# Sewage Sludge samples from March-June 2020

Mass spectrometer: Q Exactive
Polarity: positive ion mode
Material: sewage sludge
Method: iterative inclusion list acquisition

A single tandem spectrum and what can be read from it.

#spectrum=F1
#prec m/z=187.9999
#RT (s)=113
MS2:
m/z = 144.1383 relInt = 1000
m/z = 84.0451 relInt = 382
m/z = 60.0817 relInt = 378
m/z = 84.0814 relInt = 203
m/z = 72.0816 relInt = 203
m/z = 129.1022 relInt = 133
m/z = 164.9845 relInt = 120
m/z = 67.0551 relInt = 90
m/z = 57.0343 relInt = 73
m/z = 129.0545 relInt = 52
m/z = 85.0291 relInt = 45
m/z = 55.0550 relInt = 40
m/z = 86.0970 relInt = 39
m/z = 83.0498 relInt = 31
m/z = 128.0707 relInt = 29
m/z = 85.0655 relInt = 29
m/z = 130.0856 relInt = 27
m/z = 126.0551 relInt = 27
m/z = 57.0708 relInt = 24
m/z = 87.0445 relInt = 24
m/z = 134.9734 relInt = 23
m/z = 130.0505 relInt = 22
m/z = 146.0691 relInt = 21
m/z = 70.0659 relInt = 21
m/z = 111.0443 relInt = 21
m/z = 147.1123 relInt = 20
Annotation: No formula scored well. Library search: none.
